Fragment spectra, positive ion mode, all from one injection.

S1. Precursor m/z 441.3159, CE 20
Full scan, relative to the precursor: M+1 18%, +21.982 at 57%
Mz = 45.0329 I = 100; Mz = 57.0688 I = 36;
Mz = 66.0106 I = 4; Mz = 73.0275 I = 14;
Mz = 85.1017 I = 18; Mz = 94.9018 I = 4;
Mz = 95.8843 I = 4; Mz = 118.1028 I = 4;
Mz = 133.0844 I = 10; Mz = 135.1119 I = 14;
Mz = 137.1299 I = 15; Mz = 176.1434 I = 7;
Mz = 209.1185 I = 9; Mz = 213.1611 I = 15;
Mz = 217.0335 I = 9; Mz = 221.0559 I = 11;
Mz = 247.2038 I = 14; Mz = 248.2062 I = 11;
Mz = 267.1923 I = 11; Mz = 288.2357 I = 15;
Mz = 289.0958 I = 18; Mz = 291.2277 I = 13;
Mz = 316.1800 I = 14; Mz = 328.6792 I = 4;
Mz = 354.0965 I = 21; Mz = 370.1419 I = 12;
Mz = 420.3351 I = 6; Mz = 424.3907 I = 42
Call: Tentative composition C25H45O6+. A better scan would help confirm this. Much of the strong signal is not assigned to this ion. RT = 13.0 min

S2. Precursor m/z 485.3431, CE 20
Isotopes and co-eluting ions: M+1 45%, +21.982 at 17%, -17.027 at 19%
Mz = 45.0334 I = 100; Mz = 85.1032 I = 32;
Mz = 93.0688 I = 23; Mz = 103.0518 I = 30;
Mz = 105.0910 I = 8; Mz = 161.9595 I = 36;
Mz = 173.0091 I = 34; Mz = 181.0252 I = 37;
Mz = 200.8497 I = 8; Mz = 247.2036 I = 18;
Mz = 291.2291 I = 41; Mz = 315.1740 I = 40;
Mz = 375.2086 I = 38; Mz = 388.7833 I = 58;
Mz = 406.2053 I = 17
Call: Tentative composition C27H49O7+. A better scan would help confirm this. Much of the strong signal is not assigned to this ion. RT = 13.0 min

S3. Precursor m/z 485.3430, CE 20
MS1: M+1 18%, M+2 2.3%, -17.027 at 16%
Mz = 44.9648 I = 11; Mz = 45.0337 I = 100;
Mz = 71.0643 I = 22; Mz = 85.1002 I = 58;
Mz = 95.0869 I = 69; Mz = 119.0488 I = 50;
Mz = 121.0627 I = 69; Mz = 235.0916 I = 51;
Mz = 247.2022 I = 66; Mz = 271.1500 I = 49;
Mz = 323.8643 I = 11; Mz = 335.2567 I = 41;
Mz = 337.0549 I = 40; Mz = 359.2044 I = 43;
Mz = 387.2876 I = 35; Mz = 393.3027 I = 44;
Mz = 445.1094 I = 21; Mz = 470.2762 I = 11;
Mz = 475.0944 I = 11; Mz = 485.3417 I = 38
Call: Tentative composition C27H49O7+. A better scan would help confirm this. RT = 13.0 min

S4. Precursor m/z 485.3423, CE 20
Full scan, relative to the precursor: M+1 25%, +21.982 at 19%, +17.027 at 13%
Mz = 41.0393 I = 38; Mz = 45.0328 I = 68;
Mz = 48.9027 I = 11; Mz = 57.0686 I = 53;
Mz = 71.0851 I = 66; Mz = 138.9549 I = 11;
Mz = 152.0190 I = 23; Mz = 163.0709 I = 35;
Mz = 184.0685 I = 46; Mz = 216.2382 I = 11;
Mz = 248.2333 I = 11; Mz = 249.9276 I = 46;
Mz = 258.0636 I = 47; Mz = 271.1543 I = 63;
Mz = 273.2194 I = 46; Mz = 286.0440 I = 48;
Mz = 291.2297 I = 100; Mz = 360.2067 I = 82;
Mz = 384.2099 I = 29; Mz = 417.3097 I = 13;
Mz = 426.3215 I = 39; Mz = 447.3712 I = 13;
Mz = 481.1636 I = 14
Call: Tentative composition C27H49O7+. Much of the strong signal is not assigned to this ion. RT = 13.0 min

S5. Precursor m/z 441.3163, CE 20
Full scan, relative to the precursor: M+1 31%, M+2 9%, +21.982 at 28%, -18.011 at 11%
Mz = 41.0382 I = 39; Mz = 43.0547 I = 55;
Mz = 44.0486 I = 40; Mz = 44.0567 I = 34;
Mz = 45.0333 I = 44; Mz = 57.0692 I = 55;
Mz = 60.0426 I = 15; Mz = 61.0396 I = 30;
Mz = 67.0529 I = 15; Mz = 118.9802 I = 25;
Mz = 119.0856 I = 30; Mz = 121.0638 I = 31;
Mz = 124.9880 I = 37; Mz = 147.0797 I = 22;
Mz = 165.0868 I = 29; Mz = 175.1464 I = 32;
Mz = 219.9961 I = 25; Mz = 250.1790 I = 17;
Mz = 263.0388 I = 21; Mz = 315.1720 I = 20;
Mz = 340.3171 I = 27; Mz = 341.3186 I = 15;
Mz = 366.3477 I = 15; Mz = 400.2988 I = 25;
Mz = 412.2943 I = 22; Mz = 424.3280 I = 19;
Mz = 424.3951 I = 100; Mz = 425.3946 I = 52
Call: Tentative composition C25H45O6+. A better scan would help confirm this. Much of the strong signal is not assigned to this ion. RT = 13.1 min

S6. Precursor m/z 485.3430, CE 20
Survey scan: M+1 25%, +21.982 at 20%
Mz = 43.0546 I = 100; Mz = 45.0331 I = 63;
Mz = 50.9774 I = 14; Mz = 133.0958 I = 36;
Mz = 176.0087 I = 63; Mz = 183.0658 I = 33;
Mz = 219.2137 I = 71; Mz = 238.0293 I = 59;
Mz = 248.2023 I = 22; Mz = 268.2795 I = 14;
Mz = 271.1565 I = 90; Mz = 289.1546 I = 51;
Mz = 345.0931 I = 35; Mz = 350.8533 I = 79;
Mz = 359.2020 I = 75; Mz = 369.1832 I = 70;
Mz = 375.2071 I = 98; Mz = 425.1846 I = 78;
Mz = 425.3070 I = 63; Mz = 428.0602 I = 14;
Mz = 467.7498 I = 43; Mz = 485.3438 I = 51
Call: Tentative composition C27H49O7+. A better scan would help confirm this. Much of the strong signal is not assigned to this ion. RT = 13.0 min

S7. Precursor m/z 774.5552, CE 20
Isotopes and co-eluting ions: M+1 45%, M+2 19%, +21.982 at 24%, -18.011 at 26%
Mz = 184.0714 I = 100 id = C5H15NO4P+; Mz = 226.9580 I = 6 id = C4H4O9P+;
Mz = 296.1230 I = 12 id = C11H23NO6P+; Mz = 318.1030 I = 3;
Mz = 327.0401 I = 9; Mz = 339.2870 I = 11 id = C21H39O3+;
Mz = 370.8227 I = 5; Mz = 420.2027 I = 4;
Mz = 421.1069 I = 2; Mz = 486.0818 I = 9;
Mz = 486.3842 I = 5; Mz = 517.3109 I = 10;
Mz = 540.0948 I = 3; Mz = 569.4130 I = 2;
Mz = 580.2211 I = 10; Mz = 603.5296 I = 7 id = C39H71O4+;
Mz = 605.5429 I = 9; Mz = 618.3367 I = 11;
Mz = 633.5818 I = 7; Mz = 635.5198 I = 4 id = C39H71O6+;
Mz = 711.8897 I = 9; Mz = 736.8638 I = 2;
Mz = 756.3381 I = 6; Mz = 756.5449 I = 20;
Mz = 757.5474 I = 22; Mz = 765.1134 I = 2;
Mz = 772.5129 I = 6
Call: Tentative composition C42H81NO9P+. A better scan would help confirm this. RT = 13.1 min

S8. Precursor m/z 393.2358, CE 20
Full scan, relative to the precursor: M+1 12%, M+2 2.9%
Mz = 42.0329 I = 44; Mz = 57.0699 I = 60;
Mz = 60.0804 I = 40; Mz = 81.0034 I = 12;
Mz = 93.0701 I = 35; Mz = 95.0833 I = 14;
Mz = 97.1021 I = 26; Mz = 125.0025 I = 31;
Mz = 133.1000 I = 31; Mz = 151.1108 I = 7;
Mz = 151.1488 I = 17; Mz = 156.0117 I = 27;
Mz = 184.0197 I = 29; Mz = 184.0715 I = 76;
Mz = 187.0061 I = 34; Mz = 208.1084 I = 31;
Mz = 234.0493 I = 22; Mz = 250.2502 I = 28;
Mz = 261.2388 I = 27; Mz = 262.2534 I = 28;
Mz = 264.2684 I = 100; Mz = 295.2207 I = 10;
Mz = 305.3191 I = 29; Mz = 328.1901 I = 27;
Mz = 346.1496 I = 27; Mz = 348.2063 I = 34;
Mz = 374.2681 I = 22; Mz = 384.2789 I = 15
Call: Small ions: 151.1108 C10H15O+, 133.1000 C10H13+, 60.0804 C3H10N+, 57.0699 C4H9+. RT = 13.0 min

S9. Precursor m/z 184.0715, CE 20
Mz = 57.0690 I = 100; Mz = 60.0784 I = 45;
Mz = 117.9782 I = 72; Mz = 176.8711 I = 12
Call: Tentative composition C5H15NO4P+. Possibly formed in the source. Much of the strong signal is not assigned to this ion. RT = 13.0 min

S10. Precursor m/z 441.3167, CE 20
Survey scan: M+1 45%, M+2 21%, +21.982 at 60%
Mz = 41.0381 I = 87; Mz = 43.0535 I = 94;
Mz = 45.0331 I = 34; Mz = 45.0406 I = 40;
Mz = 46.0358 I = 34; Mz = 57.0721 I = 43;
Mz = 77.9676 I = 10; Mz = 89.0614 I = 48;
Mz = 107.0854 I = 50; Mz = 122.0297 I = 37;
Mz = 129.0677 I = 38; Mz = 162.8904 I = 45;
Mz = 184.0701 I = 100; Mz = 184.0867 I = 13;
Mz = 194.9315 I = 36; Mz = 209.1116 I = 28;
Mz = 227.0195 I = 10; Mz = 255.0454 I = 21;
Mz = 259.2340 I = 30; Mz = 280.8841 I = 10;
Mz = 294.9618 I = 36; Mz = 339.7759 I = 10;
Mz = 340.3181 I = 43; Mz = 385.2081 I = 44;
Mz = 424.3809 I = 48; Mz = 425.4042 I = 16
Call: Small ions: 45.0331 C2H5O+, 43.0535 C3H7+, 41.0381 C3H5+. RT = 13.0 min

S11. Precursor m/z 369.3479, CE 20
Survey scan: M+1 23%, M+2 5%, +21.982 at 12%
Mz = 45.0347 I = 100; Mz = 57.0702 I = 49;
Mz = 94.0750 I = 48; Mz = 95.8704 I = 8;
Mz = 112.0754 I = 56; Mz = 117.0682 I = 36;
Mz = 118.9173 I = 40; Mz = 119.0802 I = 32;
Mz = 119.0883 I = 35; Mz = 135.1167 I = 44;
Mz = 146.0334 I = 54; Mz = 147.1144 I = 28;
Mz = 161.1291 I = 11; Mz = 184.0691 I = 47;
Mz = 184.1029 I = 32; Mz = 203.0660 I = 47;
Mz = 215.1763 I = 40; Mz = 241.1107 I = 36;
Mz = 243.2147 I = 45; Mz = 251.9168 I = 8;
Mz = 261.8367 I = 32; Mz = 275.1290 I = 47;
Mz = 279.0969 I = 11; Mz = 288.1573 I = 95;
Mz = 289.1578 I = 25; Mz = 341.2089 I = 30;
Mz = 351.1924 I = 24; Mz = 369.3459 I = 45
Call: Tentative composition C27H45+. The call may need more than this one scan. Much of the strong signal is not assigned to this ion. RT = 13.0 min

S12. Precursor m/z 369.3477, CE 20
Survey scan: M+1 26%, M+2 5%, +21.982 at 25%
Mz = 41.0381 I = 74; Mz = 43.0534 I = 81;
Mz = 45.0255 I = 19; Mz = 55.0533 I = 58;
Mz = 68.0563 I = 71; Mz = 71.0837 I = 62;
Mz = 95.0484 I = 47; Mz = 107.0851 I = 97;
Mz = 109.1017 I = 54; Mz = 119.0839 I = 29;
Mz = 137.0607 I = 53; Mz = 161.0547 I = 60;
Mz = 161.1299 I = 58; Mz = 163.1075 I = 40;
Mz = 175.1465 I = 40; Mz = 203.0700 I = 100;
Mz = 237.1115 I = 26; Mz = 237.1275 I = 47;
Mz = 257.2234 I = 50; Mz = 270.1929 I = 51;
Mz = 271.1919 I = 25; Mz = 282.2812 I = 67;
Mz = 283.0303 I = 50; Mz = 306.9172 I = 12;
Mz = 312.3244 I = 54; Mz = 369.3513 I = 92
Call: Small ions: 107.0851 C8H11+, 95.0484 C6H7O+, 43.0534 C3H7+, 41.0381 C3H5+. RT = 13.0 min

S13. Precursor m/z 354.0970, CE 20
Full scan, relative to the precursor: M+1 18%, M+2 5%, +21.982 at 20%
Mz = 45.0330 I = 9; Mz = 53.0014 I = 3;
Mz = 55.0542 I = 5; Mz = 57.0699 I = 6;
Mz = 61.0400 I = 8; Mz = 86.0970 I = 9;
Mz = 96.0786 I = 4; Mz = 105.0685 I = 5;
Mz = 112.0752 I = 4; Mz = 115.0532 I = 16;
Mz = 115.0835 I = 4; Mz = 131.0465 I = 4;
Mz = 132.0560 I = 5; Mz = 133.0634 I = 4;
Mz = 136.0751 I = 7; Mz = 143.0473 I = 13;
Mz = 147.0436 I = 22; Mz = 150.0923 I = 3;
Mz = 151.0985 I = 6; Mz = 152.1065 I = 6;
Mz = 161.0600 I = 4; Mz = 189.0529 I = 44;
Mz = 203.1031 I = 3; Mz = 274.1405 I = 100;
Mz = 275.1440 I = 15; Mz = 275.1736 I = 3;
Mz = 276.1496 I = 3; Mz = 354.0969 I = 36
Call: Ion formula C16H20NO6S+; adduct and structure open. RT = 13.0 min

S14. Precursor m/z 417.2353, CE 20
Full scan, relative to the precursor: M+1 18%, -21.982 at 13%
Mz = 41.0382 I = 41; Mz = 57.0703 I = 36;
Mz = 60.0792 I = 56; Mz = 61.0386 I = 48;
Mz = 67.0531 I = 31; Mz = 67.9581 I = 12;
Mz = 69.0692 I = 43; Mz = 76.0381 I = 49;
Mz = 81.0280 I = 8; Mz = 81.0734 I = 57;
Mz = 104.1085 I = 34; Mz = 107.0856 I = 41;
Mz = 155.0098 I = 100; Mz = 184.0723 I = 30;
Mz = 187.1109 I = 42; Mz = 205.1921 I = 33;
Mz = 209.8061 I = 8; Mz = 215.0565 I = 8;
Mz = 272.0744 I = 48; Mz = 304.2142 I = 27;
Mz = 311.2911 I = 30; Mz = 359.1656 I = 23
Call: Small ions: 69.0692 C5H9+, 41.0382 C3H5+. RT = 13.0 min

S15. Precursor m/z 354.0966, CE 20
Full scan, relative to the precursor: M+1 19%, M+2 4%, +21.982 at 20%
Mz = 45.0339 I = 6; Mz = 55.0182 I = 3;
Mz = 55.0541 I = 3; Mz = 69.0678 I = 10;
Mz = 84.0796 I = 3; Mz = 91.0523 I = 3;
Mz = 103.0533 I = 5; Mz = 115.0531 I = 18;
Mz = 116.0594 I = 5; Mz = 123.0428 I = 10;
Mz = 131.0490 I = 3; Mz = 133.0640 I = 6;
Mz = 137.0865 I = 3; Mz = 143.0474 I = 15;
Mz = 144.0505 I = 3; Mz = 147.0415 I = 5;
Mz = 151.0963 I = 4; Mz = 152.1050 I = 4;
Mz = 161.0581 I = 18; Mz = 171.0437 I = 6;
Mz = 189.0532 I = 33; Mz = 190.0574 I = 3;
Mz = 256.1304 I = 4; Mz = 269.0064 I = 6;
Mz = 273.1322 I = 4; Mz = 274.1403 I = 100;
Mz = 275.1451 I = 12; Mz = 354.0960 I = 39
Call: Ion formula C16H20NO6S+; adduct and structure open. A better scan would help confirm this. RT = 13.1 min

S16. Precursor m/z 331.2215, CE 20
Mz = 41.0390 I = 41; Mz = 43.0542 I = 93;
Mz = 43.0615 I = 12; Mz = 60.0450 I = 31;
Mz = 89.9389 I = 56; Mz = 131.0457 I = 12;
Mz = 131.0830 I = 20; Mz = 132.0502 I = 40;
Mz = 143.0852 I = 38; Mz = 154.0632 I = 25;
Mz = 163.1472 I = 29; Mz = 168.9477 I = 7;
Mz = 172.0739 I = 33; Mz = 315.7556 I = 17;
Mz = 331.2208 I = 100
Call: Small ions: 163.1472 C12H19+, 43.0542 C3H7+. RT = 13.0 min

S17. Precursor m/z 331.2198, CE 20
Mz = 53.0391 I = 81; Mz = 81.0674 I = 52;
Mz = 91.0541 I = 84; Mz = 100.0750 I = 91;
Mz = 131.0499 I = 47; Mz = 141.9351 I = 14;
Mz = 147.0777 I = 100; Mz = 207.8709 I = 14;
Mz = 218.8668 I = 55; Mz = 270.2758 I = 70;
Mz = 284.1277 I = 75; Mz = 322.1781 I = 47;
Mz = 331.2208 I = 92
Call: Small ions: 100.0750 C5H10NO+, 91.0541 C7H7+. Commonly read as 91.0541 (benzyl or tropylium), though other structures fit. RT = 13.0 min

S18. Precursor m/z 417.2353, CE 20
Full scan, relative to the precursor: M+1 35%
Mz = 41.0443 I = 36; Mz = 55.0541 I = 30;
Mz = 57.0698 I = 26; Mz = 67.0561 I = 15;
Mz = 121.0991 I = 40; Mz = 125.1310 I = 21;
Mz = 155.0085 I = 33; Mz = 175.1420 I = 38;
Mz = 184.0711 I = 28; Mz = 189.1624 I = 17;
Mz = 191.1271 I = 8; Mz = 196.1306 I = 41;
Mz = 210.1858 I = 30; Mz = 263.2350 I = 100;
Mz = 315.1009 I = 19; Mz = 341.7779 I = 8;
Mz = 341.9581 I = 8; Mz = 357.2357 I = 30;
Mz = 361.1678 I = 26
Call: Small ions: 57.0698 C4H9+, 55.0541 C4H7+. RT = 13.0 min

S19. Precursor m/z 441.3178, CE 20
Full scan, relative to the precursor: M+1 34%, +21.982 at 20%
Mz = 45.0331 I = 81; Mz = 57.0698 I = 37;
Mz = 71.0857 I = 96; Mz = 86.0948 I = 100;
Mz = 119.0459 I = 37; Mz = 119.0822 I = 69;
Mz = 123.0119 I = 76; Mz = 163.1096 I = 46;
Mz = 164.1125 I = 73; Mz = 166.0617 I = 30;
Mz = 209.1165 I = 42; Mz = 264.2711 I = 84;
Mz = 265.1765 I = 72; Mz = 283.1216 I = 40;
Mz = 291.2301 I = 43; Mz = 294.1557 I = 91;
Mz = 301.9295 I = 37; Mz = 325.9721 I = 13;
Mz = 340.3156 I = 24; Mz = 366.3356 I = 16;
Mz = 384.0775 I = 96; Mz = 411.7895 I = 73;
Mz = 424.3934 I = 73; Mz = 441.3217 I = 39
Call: Small ions: 57.0698 C4H9+, 45.0331 C2H5O+. RT = 13.1 min

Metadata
Organism or sample type: Homo sapiens
MS platform: Bruker TIMS tof MS
Run details: extract: FASP residue (concentrate); material: urine; chromatography: Reversed phase; Bruker Intensity Solo 1.8 C18-2 (2.1 × 100 mm 1.8 μm 90 Å)
Study: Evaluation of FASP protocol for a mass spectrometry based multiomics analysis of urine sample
